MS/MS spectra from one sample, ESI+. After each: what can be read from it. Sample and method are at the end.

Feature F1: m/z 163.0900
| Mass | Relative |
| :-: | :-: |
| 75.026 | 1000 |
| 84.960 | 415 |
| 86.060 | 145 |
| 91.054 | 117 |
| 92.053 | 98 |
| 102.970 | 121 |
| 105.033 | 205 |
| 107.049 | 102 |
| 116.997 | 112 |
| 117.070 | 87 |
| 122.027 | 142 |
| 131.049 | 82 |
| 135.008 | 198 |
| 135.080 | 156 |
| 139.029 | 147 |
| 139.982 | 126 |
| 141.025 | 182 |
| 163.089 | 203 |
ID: By mass alone: 86.060 C4H8NO+. tR 124 s.

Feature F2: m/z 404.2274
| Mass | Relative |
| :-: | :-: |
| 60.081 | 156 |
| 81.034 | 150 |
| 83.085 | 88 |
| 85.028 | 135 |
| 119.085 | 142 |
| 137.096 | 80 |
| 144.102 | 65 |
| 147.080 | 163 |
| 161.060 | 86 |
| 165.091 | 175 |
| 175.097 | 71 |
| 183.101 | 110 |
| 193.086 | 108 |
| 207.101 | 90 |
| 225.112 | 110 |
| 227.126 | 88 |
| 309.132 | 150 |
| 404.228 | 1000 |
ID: Ranked ion formulas (unconfirmed): C19H34NO8+ (95% of fragment height). If C19H34NO8+: fragment formulas: 309.132 C16H21O6+, 225.112 C12H17O4+, 207.101 C12H15O3+, 193.086 C11H13O3+, 183.101 C10H15O3+, 175.097 C8H15O4+, 165.091 C10H13O2+, 161.060 C10H9O2+, 147.080 C10H11O+, 137.096 C9H13O+, 119.085 C9H11+, 85.028 C4H5O2+, 83.085 C6H11+, 81.034 C5H5O+. tR 130 s.

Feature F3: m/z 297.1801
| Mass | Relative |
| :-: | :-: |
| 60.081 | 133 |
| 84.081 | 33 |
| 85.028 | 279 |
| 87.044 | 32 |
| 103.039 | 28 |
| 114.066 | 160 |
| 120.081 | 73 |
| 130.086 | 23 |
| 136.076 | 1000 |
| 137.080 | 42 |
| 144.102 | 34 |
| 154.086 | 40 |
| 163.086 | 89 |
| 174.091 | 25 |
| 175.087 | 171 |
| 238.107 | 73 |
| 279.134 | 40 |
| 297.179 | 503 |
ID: Ranked ion formulas (unconfirmed): C15H25N2O4+ (75% of fragment height). By mass alone: 136.076 C8H10NO+, 120.081 C8H10N+, 85.028 C4H5O2+, 60.081 C3H10N+. Often a marker: 136.076 (tyrosine immonium), 85.028 (the acylcarnitine marker); isomers are possible. tR 125 s.

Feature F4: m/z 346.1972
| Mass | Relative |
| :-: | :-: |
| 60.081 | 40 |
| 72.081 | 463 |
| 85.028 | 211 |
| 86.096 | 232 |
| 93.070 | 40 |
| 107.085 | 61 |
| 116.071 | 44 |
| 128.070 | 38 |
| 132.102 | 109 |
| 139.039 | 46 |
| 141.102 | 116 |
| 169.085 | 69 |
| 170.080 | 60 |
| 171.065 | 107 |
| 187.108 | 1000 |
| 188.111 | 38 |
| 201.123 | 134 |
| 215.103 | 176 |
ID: [M+H]+ of C15H27N3O6; a weak lead is Asp-Val-Leu, CC(C)CC(NC(=O)C(NC(=O)C(N)CC(=O)O)C(C)C)C(=O)O or something close to it. Estimated probability 0.50. tR 128 s.
Peak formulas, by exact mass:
  m/z 72.081 C4H10N+
  m/z 85.028 C4H5O2+
  m/z 86.096 C5H12N+
  m/z 107.085 C8H11+
  m/z 116.071 C5H10NO2+
  m/z 132.102 C6H14NO2+
  m/z 139.039 C7H7O3+
  m/z 141.102 C7H13N2O+
  m/z 169.085 C9H13O3+
  m/z 170.080 C8H12NO3+
  m/z 171.065 C8H11O4+
  m/z 187.108 C8H15N2O3+
  m/z 201.123 C9H17N2O3+
  m/z 215.103 C9H15N2O4+

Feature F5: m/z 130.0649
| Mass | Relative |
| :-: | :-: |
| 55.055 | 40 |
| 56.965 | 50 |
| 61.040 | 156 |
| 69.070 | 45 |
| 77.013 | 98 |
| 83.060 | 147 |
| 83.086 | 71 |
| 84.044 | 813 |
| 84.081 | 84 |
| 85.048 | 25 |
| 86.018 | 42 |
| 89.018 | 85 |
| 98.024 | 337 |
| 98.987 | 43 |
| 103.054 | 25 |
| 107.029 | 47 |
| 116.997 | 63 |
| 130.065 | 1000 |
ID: The ion is C9H8N+. Possibly formed in the source. Some main peaks are unassigned, so the spectrum may be mixed. tR 134 s.

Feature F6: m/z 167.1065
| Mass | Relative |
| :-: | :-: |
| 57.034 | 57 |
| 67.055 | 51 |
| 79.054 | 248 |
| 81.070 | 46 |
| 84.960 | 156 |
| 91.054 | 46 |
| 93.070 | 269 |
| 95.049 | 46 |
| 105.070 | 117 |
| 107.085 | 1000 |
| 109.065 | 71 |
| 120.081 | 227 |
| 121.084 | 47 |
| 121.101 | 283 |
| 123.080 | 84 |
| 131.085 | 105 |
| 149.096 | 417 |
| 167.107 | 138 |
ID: Ranked ion formulas (unconfirmed): C10H15O2+ (79% of fragment height). If C10H15O2+: fragments: 149.096 C10H13O+, 131.085 C10H11+, 123.080 C8H11O+, 121.101 C9H13+, 109.065 C7H9O+, 107.085 C8H11+, 105.070 C8H9+, 95.049 C6H7O+, 93.070 C7H9+, 91.054 C7H7+, 81.070 C6H9+, 79.054 C6H7+, 67.055 C5H7+, 57.034 C3H5O+. Neutral losses: H2O to 149.096, 2 H2O to 131.085, CH2O2 to 121.101, C2H4O2 to 107.085. tR 133 s.

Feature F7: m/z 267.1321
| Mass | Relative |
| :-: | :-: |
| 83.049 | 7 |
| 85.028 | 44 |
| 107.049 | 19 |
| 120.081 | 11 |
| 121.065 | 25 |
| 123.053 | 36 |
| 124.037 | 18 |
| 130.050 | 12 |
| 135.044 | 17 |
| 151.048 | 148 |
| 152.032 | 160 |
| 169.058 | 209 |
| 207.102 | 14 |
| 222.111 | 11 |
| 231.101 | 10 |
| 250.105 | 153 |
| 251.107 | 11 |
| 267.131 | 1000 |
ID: [M+Na]+ of C11H20N2O4; probably hexanoylglutamine, CCCCCC(=O)NC(CCC(N)=O)C(=O)O or a near isomer. Estimated probability 0.89. tR 132 s.
Peak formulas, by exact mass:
  m/z 85.028 C4H5O2+
  m/z 107.049 C7H7O+
  m/z 120.081 C8H10N+
  m/z 121.065 C8H9O+
  m/z 123.053 C4H8N2NaO+
  m/z 124.037 C4H7NNaO2+
  m/z 130.050 C5H8NO3+
  m/z 135.044 C8H7O2+
  m/z 151.048 C5H8N2NaO2+
  m/z 152.032 C5H7NNaO3+
  m/z 169.058 C5H10N2NaO3+
  m/z 222.111 C10H17NNaO3+
  m/z 250.105 C11H17NNaO4+
  m/z 267.131 precursor
Candidates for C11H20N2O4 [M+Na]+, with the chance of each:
  hexanoylglutamine, CCCCCC(=O)NC(CCC(N)=O)C(=O)O 0.36
  isocaproylglutamine, CC(C)CCC(=O)NC(CCC(N)=O)C(=O)O 0.07
  not listed 0.57

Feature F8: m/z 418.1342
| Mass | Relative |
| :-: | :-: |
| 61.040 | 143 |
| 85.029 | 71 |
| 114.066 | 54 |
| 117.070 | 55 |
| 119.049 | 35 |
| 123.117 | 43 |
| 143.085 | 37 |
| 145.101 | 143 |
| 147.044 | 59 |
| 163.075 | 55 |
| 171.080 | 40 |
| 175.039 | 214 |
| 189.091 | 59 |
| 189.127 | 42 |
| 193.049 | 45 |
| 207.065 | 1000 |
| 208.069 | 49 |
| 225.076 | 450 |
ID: [M+NH4]+ of C17H20O11; a weak lead is Sinapic acid glucuronide, COc1cc(C=CC(=O)O)cc(OC)c1OC1OC(C(=O)O)C(O)C(O)C1O or something close to it. Estimated probability 0.52. tR 127 s.
Peak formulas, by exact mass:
  m/z 85.029 C4H5O2+
  m/z 117.070 C9H9+
  m/z 123.117 C9H15+
  m/z 145.101 C11H13+
  m/z 147.044 C9H7O2+
  m/z 163.075 C10H11O2+
  m/z 175.039 C10H7O3+
  m/z 189.091 C12H13O2+
  m/z 189.127 C13H17O+
  m/z 193.049 C10H9O4+
  m/z 207.065 C11H11O4+
  m/z 225.076 C11H13O5+
Candidates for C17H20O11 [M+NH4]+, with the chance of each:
  Sinapic acid glucuronide, COc1cc(C=CC(=O)O)cc(OC)c1OC1OC(C(=O)O)C(O)C(O)C1O 0.11
  not listed 0.89

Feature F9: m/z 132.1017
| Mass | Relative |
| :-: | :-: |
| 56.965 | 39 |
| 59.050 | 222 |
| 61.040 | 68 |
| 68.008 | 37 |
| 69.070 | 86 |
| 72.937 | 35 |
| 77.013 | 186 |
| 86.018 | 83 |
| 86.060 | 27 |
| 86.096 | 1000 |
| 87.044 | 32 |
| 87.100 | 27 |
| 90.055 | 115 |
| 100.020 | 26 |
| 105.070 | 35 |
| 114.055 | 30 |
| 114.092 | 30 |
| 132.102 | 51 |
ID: Ion C6H14NO2+, likely [M+H]+ of C6H13NO2; structure open. Estimated probability 0.90. tR 124 s.
Peak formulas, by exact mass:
  m/z 59.050 C3H7O+
  m/z 69.070 C5H9+
  m/z 86.096 C5H12N+
  m/z 90.055 C3H8NO2+
  m/z 132.102 precursor

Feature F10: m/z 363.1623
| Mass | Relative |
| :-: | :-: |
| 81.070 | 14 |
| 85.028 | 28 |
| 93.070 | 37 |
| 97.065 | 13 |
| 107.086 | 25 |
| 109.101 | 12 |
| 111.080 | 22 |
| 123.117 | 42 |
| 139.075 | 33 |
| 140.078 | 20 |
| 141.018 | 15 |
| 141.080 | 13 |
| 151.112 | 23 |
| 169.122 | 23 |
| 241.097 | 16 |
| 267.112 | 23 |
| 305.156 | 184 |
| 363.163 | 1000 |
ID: By mass alone: 169.122 C10H17O2+, 151.112 C10H15O+, 123.117 C9H15+, 109.101 C8H13+, 107.086 C8H11+, 97.065 C6H9O+, 93.070 C7H9+, 85.028 C4H5O2+, 81.070 C6H9+. tR 132 s.

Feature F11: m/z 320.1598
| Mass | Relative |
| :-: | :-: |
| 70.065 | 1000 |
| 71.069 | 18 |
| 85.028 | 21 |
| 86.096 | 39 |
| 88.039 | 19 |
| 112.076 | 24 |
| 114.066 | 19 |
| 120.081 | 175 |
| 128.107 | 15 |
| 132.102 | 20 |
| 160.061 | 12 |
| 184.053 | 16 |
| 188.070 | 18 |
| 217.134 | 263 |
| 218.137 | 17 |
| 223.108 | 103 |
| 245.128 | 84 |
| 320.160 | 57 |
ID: [M+H]+ of C16H21N3O4; probably Pro-Phe-Gly, O=C(O)CNC(=O)C(Cc1ccccc1)NC(=O)C1CCCN1 or a near isomer. Likely class: Polypeptides. Estimated probability 0.78. tR 123 s.
Peak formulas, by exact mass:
  m/z 70.065 C4H8N+
  m/z 120.081 C8H10N+
  m/z 217.134 C13H17N2O+
  m/z 223.108 C11H15N2O3+
  m/z 245.128 C14H17N2O2+
  m/z 320.160 precursor
Candidates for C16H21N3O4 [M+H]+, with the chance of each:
  Pro-Phe-Gly, O=C(O)CNC(=O)C(Cc1ccccc1)NC(=O)C1CCCN1 0.78
  not listed 0.22

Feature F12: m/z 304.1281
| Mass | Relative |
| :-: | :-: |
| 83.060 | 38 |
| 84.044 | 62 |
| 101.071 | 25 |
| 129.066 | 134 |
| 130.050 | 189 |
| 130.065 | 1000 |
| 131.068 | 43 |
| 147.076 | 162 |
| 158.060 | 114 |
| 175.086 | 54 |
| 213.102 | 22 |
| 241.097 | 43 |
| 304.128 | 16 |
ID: Likely indol-3-ylacetylglutamine, NC(=O)CCC(NC(=O)Cc1c[nH]c2ccccc12)C(=O)O (C15H17N3O4, [M+H]+). Likely class: Carboxylic acids and derivatives. Estimated probability 0.72. tR 134 s.
Peak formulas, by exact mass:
  m/z 84.044 C4H6NO+
  m/z 129.066 C5H9N2O2+
  m/z 130.050 C5H8NO3+ (*C(CCC(N)=O)C(=O)O)
  m/z 130.065 C9H8N+ indolylmethyl (quinolinium)
  m/z 147.076 C5H11N2O3+ (*NC(CCC(N)=O)C(=O)O)
  m/z 158.060 C10H8NO+ (*C(=O)Cc1c[nH]c2ccccc12)
  m/z 175.086 C10H11N2O+ (*NC(=O)Cc1c[nH]c2ccccc12)
  m/z 241.097 C14H13N2O2+
  m/z 304.128 precursor
Candidates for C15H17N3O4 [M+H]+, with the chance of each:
  indol-3-ylacetylglutamine, NC(=O)CCC(NC(=O)Cc1c[nH]c2ccccc12)C(=O)O 0.72
  not listed 0.28

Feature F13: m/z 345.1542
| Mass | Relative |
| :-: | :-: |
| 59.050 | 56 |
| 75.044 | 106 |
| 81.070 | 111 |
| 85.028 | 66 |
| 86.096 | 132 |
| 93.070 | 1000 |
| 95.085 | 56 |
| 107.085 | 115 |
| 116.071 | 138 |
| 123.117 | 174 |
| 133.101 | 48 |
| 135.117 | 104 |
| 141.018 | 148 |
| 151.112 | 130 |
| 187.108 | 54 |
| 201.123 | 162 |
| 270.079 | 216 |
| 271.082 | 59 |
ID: By mass alone: 151.112 C10H15O+, 135.117 C10H15+, 123.117 C9H15+, 116.071 C5H10NO2+, 107.085 C8H11+, 95.085 C7H11+, 93.070 C7H9+, 86.096 C5H12N+, 85.028 C4H5O2+, 81.070 C6H9+, 75.044 C3H7O2+, 59.050 C3H7O+. tR 133 s.

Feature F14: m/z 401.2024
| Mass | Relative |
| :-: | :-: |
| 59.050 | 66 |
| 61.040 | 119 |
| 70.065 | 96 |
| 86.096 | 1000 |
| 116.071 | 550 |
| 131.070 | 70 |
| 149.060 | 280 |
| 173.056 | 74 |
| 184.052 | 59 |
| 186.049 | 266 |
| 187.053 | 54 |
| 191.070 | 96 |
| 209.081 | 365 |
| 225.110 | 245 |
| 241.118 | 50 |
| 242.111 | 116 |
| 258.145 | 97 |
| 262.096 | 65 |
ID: Ion C17H29N4O7+, likely [M+H]+ of C17H28N4O7; structure open. Estimated probability 0.82. tR 126 s.
Peak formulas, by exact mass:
  m/z 59.050 C3H7O+
  m/z 70.065 C4H8N+
  m/z 86.096 C5H12N+
  m/z 116.071 C5H10NO2+
  m/z 131.070 C6H11O3+
  m/z 149.060 C9H9O2+
  m/z 173.056 C6H9N2O4+
  m/z 191.070 C11H11O3+
  m/z 209.081 C11H13O4+
  m/z 225.110 C10H15N3O3+•
  m/z 241.118 C11H17N2O4+
  m/z 258.145 C11H20N3O4+

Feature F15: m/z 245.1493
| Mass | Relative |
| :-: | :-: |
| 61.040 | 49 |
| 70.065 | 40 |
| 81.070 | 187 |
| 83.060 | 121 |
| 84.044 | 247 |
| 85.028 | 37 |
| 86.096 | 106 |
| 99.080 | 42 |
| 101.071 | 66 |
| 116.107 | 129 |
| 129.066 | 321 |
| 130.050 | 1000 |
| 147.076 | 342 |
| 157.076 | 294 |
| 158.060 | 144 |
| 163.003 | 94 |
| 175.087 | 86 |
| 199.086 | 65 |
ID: Tentatively isocaproylglutamine, CC(C)CCC(=O)NC(CCC(N)=O)C(=O)O (C11H20N2O4, [M+H]+). Estimated probability 0.62. tR 123 s.
Peak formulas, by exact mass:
  m/z 81.070 C6H9+
  m/z 83.060 C4H7N2+
  m/z 84.044 C4H6NO+
  m/z 86.096 C5H12N+
  m/z 99.080 C6H11O+
  m/z 101.071 C4H9N2O+
  m/z 116.107 C6H14NO+
  m/z 129.066 C5H9N2O2+
  m/z 130.050 C5H8NO3+
  m/z 147.076 C5H11N2O3+
  m/z 157.076 C10H9N2+
  m/z 175.087 C10H11N2O+
Candidates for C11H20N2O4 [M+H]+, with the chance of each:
  isocaproylglutamine, CC(C)CCC(=O)NC(CCC(N)=O)C(=O)O 0.62
  hexanoylglutamine, CCCCCC(=O)NC(CCC(N)=O)C(=O)O 0.17
  not listed 0.21

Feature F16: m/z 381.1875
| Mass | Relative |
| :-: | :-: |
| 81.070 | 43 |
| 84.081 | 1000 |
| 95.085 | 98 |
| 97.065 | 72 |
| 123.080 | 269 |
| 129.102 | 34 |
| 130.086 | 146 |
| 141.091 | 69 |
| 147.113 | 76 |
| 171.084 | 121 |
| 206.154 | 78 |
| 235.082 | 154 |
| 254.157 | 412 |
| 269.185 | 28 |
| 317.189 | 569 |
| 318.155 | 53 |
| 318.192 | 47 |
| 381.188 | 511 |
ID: Ranked ion formulas (unconfirmed): C16H33N2O4S2+ (100% of fragment height). The first would be C16H32N2O4S2 as [M+H]+. If C16H33N2O4S2+: main product ions: 318.155 C15H28NO2S2+, 317.189 C15H29N2O3S+, 254.157 C14H24NOS+, 235.082 C10H19O2S2+, 206.154 C13H20NO+, 171.084 C9H15OS+, 147.113 C6H15N2O2+, 141.091 C8H13O2+, 130.086 C6H12NO2+, 123.080 C8H11O+, 97.065 C6H9O+, 95.085 C7H11+, 84.081 C5H10N+, 81.070 C6H9+. tR 122 s.

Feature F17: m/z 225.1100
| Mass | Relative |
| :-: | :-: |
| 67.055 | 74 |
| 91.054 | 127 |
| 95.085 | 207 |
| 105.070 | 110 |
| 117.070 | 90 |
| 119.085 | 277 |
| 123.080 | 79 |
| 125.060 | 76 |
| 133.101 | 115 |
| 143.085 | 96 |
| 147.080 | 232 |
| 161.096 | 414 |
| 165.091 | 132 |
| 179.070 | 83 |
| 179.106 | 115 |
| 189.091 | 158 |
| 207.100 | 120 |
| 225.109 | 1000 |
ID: Ion C10H18NaO4+, likely [M+Na]+ of C10H18O4; structure open. Another ion of the same compound would help confirm this. Estimated probability 0.88. tR 134 s.
Peak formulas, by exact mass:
  m/z 67.055 C5H7+
  m/z 91.054 C7H7+
  m/z 95.085 C7H11+
  m/z 105.070 C8H9+
  m/z 117.070 C9H9+
  m/z 119.085 C9H11+
  m/z 123.080 C8H11O+
  m/z 125.060 C7H9O2+
  m/z 133.101 C10H13+
  m/z 147.080 C10H11O+
  m/z 165.091 C10H13O2+
  m/z 225.109 precursor

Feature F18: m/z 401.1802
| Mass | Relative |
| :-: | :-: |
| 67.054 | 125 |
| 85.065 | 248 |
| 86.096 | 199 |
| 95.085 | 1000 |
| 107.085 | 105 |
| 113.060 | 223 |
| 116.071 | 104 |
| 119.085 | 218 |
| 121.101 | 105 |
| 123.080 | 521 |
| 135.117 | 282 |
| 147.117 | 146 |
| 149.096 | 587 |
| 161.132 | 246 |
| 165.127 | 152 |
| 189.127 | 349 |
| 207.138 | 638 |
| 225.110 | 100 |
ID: By mass alone: 165.127 C11H17O+, 161.132 C12H17+, 149.096 C10H13O+, 147.117 C11H15+, 135.117 C10H15+, 123.080 C8H11O+, 121.101 C9H13+, 119.085 C9H11+, 116.071 C5H10NO2+, 113.060 C6H9O2+, 107.085 C8H11+, 95.085 C7H11+, 86.096 C5H12N+, 85.065 C5H9O+, 67.054 C5H7+. Often a marker: 86.096 (leucine or isoleucine immonium); isomers are possible. tR 133 s.

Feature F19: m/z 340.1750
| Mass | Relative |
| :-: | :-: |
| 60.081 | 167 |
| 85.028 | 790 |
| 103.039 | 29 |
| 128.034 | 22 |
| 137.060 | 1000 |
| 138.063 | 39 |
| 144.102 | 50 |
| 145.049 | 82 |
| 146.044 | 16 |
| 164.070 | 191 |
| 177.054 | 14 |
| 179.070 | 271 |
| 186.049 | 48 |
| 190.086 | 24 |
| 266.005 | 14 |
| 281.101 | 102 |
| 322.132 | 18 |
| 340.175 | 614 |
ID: Ion C17H26NO6+, likely [M+H]+ of C17H25NO6; structure open. Estimated probability 0.87. tR 135 s.
Peak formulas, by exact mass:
  m/z 60.081 C3H10N+
  m/z 85.028 C4H5O2+
  m/z 137.060 C8H9O2+
  m/z 144.102 C7H14NO2+
  m/z 145.049 C6H9O4+
  m/z 164.070 C9H10NO2+
  m/z 179.070 C10H11O3+
  m/z 281.101 C14H17O6+
  m/z 340.175 precursor
Candidates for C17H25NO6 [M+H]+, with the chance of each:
  COc1cc(CCC(=O)OC(CC(=O)[O-])C[N+](C)(C)C)ccc1O (in silico) 0.16
  not listed 0.84

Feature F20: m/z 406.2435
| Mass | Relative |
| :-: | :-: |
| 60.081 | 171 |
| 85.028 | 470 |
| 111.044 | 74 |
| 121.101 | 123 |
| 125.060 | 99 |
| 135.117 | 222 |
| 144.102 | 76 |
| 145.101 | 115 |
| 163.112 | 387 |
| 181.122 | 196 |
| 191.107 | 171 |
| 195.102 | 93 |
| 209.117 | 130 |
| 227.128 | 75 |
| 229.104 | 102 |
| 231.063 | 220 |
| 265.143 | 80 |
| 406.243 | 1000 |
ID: Tentative composition C19H36NO8+. The call may need more than this one scan. Estimated probability 0.57. tR 129 s.
Peak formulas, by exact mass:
  m/z 85.028 C4H5O2+
  m/z 111.044 C6H7O2+
  m/z 121.101 C9H13+
  m/z 125.060 C7H9O2+
  m/z 135.117 C10H15+
  m/z 145.101 C11H13+
  m/z 163.112 C11H15O+
  m/z 181.122 C11H17O2+
  m/z 191.107 C12H15O2+
  m/z 195.102 C11H15O3+
  m/z 209.117 C12H17O3+
  m/z 227.128 C12H19O4+
  m/z 406.243 precursor

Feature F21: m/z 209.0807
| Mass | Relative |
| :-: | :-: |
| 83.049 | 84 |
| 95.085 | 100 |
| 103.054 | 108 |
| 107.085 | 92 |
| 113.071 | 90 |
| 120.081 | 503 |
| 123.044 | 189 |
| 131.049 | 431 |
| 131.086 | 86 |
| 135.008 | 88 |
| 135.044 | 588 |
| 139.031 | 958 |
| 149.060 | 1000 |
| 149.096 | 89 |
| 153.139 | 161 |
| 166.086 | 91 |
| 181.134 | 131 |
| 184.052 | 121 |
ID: Neutral losses: C2H4O2 to 149.060. By mass alone: 149.096 C10H13O+, 131.086 C10H11+, 123.044 C7H7O2+, 113.071 C5H9N2O+, 107.085 C8H11+, 103.054 C8H7+, 95.085 C7H11+, 83.049 C5H7O+. tR 129 s.

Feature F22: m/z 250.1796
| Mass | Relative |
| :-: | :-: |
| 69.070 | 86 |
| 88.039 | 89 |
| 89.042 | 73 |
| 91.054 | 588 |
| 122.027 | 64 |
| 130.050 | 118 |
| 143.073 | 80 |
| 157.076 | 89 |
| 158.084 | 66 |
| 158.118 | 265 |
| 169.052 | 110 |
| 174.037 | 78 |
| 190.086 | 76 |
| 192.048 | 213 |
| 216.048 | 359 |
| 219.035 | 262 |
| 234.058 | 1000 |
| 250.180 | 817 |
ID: Ion C15H24NO2+, likely [M]+ of C15H24NO2; structure open. Some main peaks are unassigned, so the spectrum may be mixed. tR 132 s.

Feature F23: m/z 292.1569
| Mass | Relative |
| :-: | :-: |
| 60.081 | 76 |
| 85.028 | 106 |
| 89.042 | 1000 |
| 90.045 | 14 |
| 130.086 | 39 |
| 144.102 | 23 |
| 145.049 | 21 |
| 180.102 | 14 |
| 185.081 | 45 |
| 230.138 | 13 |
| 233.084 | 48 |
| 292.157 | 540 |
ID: Tentative composition C13H26NO4S+. A better scan would help confirm this. Estimated probability 0.77. tR 131 s.
Peak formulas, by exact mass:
  m/z 60.081 C3H10N+
  m/z 85.028 C4H5O2+
  m/z 89.042 C4H9S+
  m/z 185.081 C9H13O4+
  m/z 233.084 C10H17O4S+
  m/z 292.157 precursor

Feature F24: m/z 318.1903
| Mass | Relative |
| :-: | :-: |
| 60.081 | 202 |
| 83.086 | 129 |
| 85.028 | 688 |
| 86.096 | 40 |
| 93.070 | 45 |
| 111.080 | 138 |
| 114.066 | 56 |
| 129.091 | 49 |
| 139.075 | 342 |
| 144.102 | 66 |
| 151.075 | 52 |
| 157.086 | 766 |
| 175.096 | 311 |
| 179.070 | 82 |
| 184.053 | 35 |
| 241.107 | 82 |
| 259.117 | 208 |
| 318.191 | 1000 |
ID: A weak lead: CAR 8:1;O2, C15H27NO6, [M+H]+. Estimated probability 0.52. tR 126 s.
Peak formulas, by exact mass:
  m/z 60.081 C3H10N+
  m/z 83.086 C6H11+
  m/z 85.028 C4H5O2+
  m/z 86.096 C5H12N+
  m/z 93.070 C7H9+
  m/z 111.080 C7H11O+
  m/z 129.091 C7H13O2+
  m/z 139.075 C8H11O2+
  m/z 144.102 C7H14NO2+
  m/z 151.075 C9H11O2+
  m/z 157.086 C8H13O3+
  m/z 175.096 C8H15O4+
  m/z 241.107 C12H17O5+
  m/z 259.117 C12H19O6+
  m/z 318.191 precursor

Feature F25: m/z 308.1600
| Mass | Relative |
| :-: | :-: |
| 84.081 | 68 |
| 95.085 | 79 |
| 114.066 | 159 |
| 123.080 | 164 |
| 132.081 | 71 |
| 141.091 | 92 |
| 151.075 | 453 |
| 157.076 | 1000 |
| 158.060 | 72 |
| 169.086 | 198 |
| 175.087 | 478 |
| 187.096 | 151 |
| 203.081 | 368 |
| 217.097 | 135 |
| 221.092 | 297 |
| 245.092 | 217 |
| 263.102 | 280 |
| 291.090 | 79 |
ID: Ranked ion formulas (unconfirmed): C15H22N3O4+ (97% of fragment height). The first would be C15H21N3O4 as [M+H]+. If C15H22N3O4+: assigned ions: 263.102 C13H15N2O4+, 245.092 C13H13N2O3+, 221.092 C11H13N2O3+, 217.097 C12H13N2O2+, 203.081 C11H11N2O2+, 187.096 C9H15O4+, 175.087 C10H11N2O+, 169.086 C9H13O3+, 158.060 C10H8NO+, 157.076 C10H9N2+, 151.075 C9H11O2+, 141.091 C8H13O2+, 132.081 C9H10N+, 123.080 C8H11O+, 114.066 C4H8N3O+, 95.085 C7H11+, 84.081 C5H10N+. Neutral losses: C2H7N to 263.102, C3H9NO2 to 217.097. tR 123 s.

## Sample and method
Organism or sample type: Homo sapiens
MS platform: Q Exactive
Preparation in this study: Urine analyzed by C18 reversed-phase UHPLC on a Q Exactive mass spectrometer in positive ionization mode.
Material: urine
Clinical group: healthy
Method: C18 RP-UHPLC positive mode, Q Exactive
Dataset: SEED Grants - - Urine
Tags: GNPS, Urine, SEED Grants, Metabolomics
